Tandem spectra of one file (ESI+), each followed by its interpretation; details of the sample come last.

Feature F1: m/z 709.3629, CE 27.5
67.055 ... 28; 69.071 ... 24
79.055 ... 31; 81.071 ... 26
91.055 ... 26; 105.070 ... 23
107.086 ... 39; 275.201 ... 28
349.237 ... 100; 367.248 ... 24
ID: Candidate ion formulas, none certain: C37H57O11S+ (81% of fragment height). Small ions: 107.086 C8H11+, 105.070 C8H9+, 91.055 C7H7+, 81.071 C6H9+, 79.055 C6H7+. Possible markers: 91.055 (benzyl or tropylium).

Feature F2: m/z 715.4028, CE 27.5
61.029 ... 5 [C2H5O2+]; 67.055 ... 5 [C5H7+]
69.034 ... 4 [C4H5O+]; 81.071 ... 5 [C6H9+]
85.029 ... 4 [C4H5O2+]; 91.055 ... 7 [C7H7+]
133.101 ... 5 [C10H13+]; 219.099 ... 6 [C11H16NaO3+]
519.291 ... 10; 715.402 ... 100 [C38H60NaO11+ precursor]
ID: Ion C38H60NaO11+, likely [M+Na]+ of C38H60O11; structure open. (p = 0.76).

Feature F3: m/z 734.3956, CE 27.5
81.071 ... 86 [C6H9+]; 93.070 ... 69 [C7H9+]
95.086 ... 81 [C7H11+]; 105.070 ... 78 [C8H9+]
107.086 ... 76 [C8H11+]; 109.102 ... 88 [C8H13+]
119.086 ... 89 [C9H11+]; 147.117 ... 60 [C11H15+]
159.117 ... 62 [C12H15+]; 271.242 ... 100 [C20H31+]
ID: [M+NH4]+ of C35H56O15; a weak lead is Lyciumoside IX, C=CC(C)(CCC=C(C)CCC=C(C)CCC=C(C)COC1OC(CO)C(O)C(O)C1O)OC1OC(COC(=O)CC(=O)O)C(O)C(O)C1O or something close to it. (p = 0.51).
Possible structures for C35H56O15 [M+NH4]+ (probability): Lyciumoside IX, C=CC(C)(CCC=C(C)CCC=C(C)CCC=C(C)COC1OC(CO)C(O)C(O)C1O)OC1OC(COC(=O)CC(=O)O)C(O)C(O)C1O 0.11; something else 0.89

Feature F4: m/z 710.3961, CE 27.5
67.055 ... 40 [C5H7+]; 79.055 ... 26 [C6H7+]
81.071 ... 33 [C6H9+]; 93.070 ... 30 [C7H9+]
95.086 ... 24 [C7H11+]; 105.070 ... 22 [C8H9+]
107.086 ... 24 [C8H11+]; 109.102 ... 24 [C8H13+]
277.216 ... 24 [C18H29O2+]; 351.253 ... 100
ID: Ion C33H60NO15+, likely [M+NH4]+ of C33H56O15; structure open. (p = 0.92).

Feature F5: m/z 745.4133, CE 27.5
61.029 ... 5 [C2H5O2+]; 67.055 ... 6 [C5H7+]
81.071 ... 5 [C6H9+]; 85.029 ... 5 [C4H5O2+]
93.071 ... 5 [C7H9+]; 97.029 ... 5 [C5H5O2+]
249.110 ... 13 [C12H18NaO4+]; 467.190 ... 5 [C21H32NaO10+]
519.293 ... 9 [C27H44NaO8+]; 745.413 ... 100 [C39H62NaO12+ precursor]
ID: Ion C39H62NaO12+, likely [M+Na]+ of C39H62O12; structure open. (p = 0.78).

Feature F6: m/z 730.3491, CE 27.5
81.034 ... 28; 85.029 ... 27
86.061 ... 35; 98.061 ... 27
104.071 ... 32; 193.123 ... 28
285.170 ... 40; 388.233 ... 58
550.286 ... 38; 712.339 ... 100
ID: Candidate ion formulas, none certain: C31H56NO18+ (88% of fragment height). If right, neutral C31H55NO18, [M+H]+. Assuming C31H56NO18+: peaks explained: 712.339 C31H54NO17+, 550.286 C25H44NO12+, 388.233 C19H34NO7+, 285.170 C15H25O5+, 193.123 C12H17O2+, 104.071 C4H10NO2+, 98.061 C5H8NO+, 86.061 C4H8NO+, 85.029 C4H5O2+, 81.034 C5H5O+. Mass differences fit C6H12O6 to 550.286.

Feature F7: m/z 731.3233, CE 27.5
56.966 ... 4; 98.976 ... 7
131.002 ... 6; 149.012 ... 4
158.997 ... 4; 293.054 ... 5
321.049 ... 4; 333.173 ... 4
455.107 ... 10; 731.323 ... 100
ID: Unassigned.

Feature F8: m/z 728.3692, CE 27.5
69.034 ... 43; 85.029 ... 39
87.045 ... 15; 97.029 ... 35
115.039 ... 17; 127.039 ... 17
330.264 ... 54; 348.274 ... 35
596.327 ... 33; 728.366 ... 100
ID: Mass differences fit C5H8O4 to 596.327. Small ions: 127.039 C6H7O3+, 115.039 C5H7O3+, 97.029 C5H5O2+, 87.045 C4H7O2+, 85.029 C4H5O2+.

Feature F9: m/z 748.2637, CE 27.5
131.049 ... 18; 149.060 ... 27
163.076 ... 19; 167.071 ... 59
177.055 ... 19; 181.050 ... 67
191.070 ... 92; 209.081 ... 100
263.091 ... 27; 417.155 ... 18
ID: Candidate ion formulas, none certain: C32H46NO19+ (96% of fragment height); C36H46NO14S+ (96% of fragment height).

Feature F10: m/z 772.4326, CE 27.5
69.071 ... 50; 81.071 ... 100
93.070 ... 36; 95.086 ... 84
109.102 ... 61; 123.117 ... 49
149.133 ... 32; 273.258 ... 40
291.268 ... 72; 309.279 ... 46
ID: Small ions: 149.133 C11H17+, 123.117 C9H15+, 109.102 C8H13+, 95.086 C7H11+, 93.070 C7H9+, 81.071 C6H9+.

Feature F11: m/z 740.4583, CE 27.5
67.055 ... 34 [C5H7+]; 81.071 ... 32 [C6H9+]
93.071 ... 38 [C7H9+]; 95.086 ... 41 [C7H11+]
135.117 ... 35 [C10H15+]; 163.112 ... 38 [C11H15O+]
227.128 ... 46 [C12H19O4+]; 283.154 ... 50 [C15H23O5+]
335.258 ... 100 [C21H35O3+]; 543.368 ... 81 [C33H51O6+ (C6H15NO6 lost)]
ID: Best ion formula, uncertain: C39H66NO12+. (p = 0.64).

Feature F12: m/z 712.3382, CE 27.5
85.029 ... 10 [C4H5O2+]; 94.066 ... 9 [C6H8N+]
97.029 ... 13 [C5H5O2+]; 115.039 ... 20 [C5H7O3+]
143.034 ... 14 [C6H7O4+]; 157.013 ... 14 [C6H5O5+]
189.039 ... 15 [C7H9O6+]; 328.248 ... 28 [C18H34NO4+]
346.259 ... 60 [C18H36NO5+]; 712.339 ... 100 [C31H54NO17+ precursor]
ID: Ion C31H54NO17+, likely [M+H]+ of C31H53NO17; structure open. (p = 0.84).

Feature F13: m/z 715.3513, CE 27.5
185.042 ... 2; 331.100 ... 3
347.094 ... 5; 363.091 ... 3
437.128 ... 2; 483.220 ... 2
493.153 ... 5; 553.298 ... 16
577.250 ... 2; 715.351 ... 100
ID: Ion C33H56NaO15+, likely [M+Na]+ of C33H56O15; structure open.

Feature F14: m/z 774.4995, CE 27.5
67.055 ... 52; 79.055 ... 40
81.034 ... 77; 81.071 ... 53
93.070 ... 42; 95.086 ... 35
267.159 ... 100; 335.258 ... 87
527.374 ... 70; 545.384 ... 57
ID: Small ions: 95.086 C7H11+, 93.070 C7H9+, 81.071 C6H9+, 81.034 C5H5O+, 79.055 C6H7+.

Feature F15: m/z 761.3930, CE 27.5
61.029 ... 5 [C2H5O2+]; 79.055 ... 4 [C6H7+]
81.034 ... 6 [C5H5O+]; 81.071 ... 4 [C6H9+]
85.029 ... 5 [C4H5O2+]; 283.152 ... 7 [C13H24NaO5+]
489.184 ... 4 [C18H33O15+]; 501.231 ... 31 [C22H38NaO11+]
533.173 ... 5; 761.393 ... 100 [C35H62NaO16+ precursor]
ID: Ion C35H62NaO16+, likely [M+Na]+ of C35H62O16; structure open. (p = 0.75).

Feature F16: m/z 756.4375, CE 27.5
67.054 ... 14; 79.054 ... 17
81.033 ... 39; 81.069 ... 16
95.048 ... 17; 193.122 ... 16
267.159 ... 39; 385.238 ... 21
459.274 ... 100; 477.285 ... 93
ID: Not annotated.

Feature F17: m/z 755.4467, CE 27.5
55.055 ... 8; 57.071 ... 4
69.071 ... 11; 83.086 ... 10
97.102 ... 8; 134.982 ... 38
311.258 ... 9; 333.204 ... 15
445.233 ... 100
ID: Candidate ion formulas, none certain: C38H69NaO11P+ (73% of fragment height). Small ions: 97.102 C7H13+, 83.086 C6H11+.

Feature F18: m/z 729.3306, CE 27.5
203.052 ... 2 [C6H12NaO6+]; 259.079 ... 3 [C9H16NaO7+]
365.106 ... 4 [C12H22NaO11+]; 469.205 ... 7 [C21H34NaO10+]
493.153 ... 4 [C18H30NaO14+]; 549.269 ... 7 [C27H42NaO10+ (C6H12O6 lost)]
567.277 ... 6; 631.258 ... 4 [C27H44NaO15+ (C6H10O lost)]
711.319 ... 11; 729.330 ... 100 [C33H54NaO16+ precursor]
ID: Ion C33H54NaO16+, likely [M+Na]+ of C33H54O16; structure open. (p = 0.97).

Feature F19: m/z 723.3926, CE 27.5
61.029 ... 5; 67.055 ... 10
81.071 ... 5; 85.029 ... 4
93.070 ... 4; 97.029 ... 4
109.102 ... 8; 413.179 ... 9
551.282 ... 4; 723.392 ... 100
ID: Small ions: 109.102 C8H13+, 97.029 C5H5O2+, 93.070 C7H9+, 85.029 C4H5O2+, 81.071 C6H9+.

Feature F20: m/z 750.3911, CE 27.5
81.071 ... 70 [C6H9+]; 84.045 ... 59
93.071 ... 56 [C7H9+]; 95.086 ... 71 [C7H11+]
105.070 ... 81 [C8H9+]; 107.086 ... 57 [C8H11+]
109.102 ... 87 [C8H13+]; 119.086 ... 54 [C9H11+]
217.195 ... 55 [C16H25+]; 440.301 ... 100 [C24H42NO6+]
ID: Best ion formula, uncertain: C35H60NO16+. (p = 0.89).

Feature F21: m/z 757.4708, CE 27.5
61.029 ... 5 [C2H5O2+]; 73.029 ... 3 [C3H5O2+]
81.034 ... 3 [C5H5O+]; 85.029 ... 4 [C4H5O2+]
91.040 ... 3 [C3H7O3+]; 97.029 ... 4 [C5H5O2+]
497.308 ... 7; 501.231 ... 13 [C22H38NaO11+]
660.256 ... 9; 757.471 ... 100 [C38H70NaO13+ precursor]
ID: Ion C38H70NaO13+, likely [M+Na]+ of C38H70O13; structure open. (p = 0.85).

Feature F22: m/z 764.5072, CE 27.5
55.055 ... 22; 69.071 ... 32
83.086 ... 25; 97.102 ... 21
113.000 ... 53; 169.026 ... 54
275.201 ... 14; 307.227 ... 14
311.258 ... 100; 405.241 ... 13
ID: Small ions: 97.102 C7H13+, 83.086 C6H11+.

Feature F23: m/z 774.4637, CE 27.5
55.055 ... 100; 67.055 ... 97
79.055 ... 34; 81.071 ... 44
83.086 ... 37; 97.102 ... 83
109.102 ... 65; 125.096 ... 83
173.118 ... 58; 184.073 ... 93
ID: Small ions: 173.118 C9H17O3+, 125.096 C8H13O+, 109.102 C8H13+, 97.102 C7H13+, 83.086 C6H11+, 81.071 C6H9+, 79.055 C6H7+.

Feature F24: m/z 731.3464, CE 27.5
185.042 ... 2 [C6H10NaO5+]; 203.053 ... 2 [C6H12NaO6+]
259.079 ... 3 [C9H16NaO7+]; 347.095 ... 3 [C12H20NaO10+]
365.106 ... 4 [C12H22NaO11+]; 407.241 ... 2 [C21H36NaO6+]
421.131 ... 3; 493.152 ... 2
569.293 ... 14 [C27H46NaO11+ (C6H10O5 lost)]; 731.346 ... 100 [C33H56NaO16+ precursor]
ID: Ion C33H56NaO16+, likely [M+Na]+ of C33H56O16; structure open. (p = 0.85).

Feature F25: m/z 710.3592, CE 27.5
60.045 ... 16 [C2H6NO+]; 69.034 ... 52 [C4H5O+]
81.034 ... 14 [C5H5O+]; 85.029 ... 48 [C4H5O2+]
87.045 ... 20 [C4H7O2+]; 97.029 ... 44 [C5H5O2+]
127.039 ... 20 [C6H7O3+]; 330.264 ... 100 [C18H36NO4+]
578.317 ... 43; 710.360 ... 96 [C32H56NO16+ precursor]
ID: Best ion formula, uncertain: C32H56NO16+. Likely class: Prenol lipids. (p = 0.83).

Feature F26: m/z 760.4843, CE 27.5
55.055 ... 86 [C4H7+]; 67.055 ... 100 [C5H7+]
79.055 ... 37 [C6H7+]; 81.071 ... 49 [C6H9+]
83.086 ... 37 [C6H11+]; 97.102 ... 71 [C7H13+]
107.086 ... 30 [C8H11+]; 109.102 ... 59 [C8H13+]
125.096 ... 73 [C8H13O+]; 173.118 ... 49 [C9H17O3+]
ID: Best ion formula, uncertain: C39H70NO13+. (p = 0.57).

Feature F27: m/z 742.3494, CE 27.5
60.045 ... 21 [C2H6NO+]; 69.034 ... 52 [C4H5O+]
85.029 ... 44 [C4H5O2+]; 97.029 ... 33 [C5H5O2+]
132.066 ... 23 [C5H10NO3+]; 326.233 ... 23 [C18H32NO4+]
344.243 ... 28 [C18H34NO5+]; 362.254 ... 34 [C18H36NO6+]
610.307 ... 54 [C27H48NO14+ (C5H8O4 lost)]; 742.350 ... 100 [C32H56NO18+ precursor]
ID: Best ion formula, uncertain: C32H56NO18+. (p = 0.57).

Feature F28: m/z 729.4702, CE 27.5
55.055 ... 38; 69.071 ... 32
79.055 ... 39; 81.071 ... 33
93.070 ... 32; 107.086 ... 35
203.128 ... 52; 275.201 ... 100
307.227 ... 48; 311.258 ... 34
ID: Candidate ion formulas, none certain: C39H70O10P+ (85% of fragment height); C44H66NaO7+ (85% of fragment height). If right, neutral C39H69O10P, [M+H]+. Assuming C39H70O10P+: assigned ions: 311.258 C19H35O3+, 307.227 C19H31O3+, 275.201 C18H27O2+, 203.128 C10H19O4+, 107.086 C8H11+, 93.070 C7H9+, 81.071 C6H9+, 79.055 C6H7+, 69.071 C5H9+, 55.055 C4H7+.

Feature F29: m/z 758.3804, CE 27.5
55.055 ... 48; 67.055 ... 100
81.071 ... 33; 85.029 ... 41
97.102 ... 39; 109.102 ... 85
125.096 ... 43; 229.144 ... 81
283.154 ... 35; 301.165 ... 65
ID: Small ions: 125.096 C8H13O+, 109.102 C8H13+, 97.102 C7H13+, 85.029 C4H5O2+, 81.071 C6H9+.

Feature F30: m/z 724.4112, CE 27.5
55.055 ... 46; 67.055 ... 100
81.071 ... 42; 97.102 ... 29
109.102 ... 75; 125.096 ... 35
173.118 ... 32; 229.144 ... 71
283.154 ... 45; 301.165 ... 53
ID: Small ions: 173.118 C9H17O3+, 125.096 C8H13O+, 109.102 C8H13+, 97.102 C7H13+, 81.071 C6H9+.

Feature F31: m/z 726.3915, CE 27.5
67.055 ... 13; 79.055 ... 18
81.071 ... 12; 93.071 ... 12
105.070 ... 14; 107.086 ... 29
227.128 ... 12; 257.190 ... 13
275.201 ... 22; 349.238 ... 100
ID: Candidate ion formulas, none certain: C33H60NO16+ (86% of fragment height). If right, neutral C33H56O16, [M+NH4]+. Assuming C33H60NO16+: peaks explained: 349.238 C21H33O4+, 275.201 C18H27O2+, 257.190 C18H25O+, 227.128 C12H19O4+, 107.086 C8H11+, 105.070 C8H9+, 93.071 C7H9+, 81.071 C6H9+, 79.055 C6H7+, 67.055 C5H7+.

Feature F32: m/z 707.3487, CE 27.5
57.034 ... 16 [C3H5O+]; 67.055 ... 20 [C5H7+]
85.066 ... 15 [C5H9O+]; 95.050 ... 30 [C6H7O+]
109.065 ... 31 [C7H9O+]; 113.060 ... 47 [C6H9O2+]
135.081 ... 20 [C9H11O+]; 273.185 ... 12 [C18H25O2+]
291.196 ... 35 [C18H27O3+]; 365.233 ... 100 [C21H33O5+]
ID: Ion C33H55O16+, likely [M+H]+ of C33H54O16; structure open. (p = 0.83).

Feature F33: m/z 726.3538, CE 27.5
69.034 ... 50 [C4H5O+]; 81.034 ... 18 [C5H5O+]
85.029 ... 42 [C4H5O2+]; 87.045 ... 15 [C4H7O2+]
97.029 ... 39 [C5H5O2+]; 127.039 ... 18 [C6H7O3+]
328.248 ... 68 [C18H34NO4+]; 346.259 ... 47 [C18H36NO5+]
594.312 ... 44 [C27H48NO13+ (C5H8O4 lost)]; 726.355 ... 100 [C32H56NO17+ precursor]
ID: Ion C32H56NO17+, likely [M+H]+ of C32H55NO17; structure open. (p = 0.82).

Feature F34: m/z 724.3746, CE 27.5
67.055 ... 17 [C5H7+]; 69.071 ... 11 [C5H9+]
79.055 ... 12 [C6H7+]; 81.034 ... 12 [C5H5O+]
81.071 ... 16 [C6H9+]; 91.055 ... 14 [C7H7+]
253.144 ... 12 [C14H21O4+]; 285.169 ... 14
291.195 ... 47 [C18H27O3+]; 365.232 ... 100 [C21H33O5+]
ID: Ion C33H58NO16+, likely [M+NH4]+ of C33H54O16; structure open. (p = 0.77).

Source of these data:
Organism listed for the study: Broussonetia papyrifera
Instrument: Q Exactive
Title: Reference metabolome of Broussonetia papyrifera, several tissues, redundant spectra removed
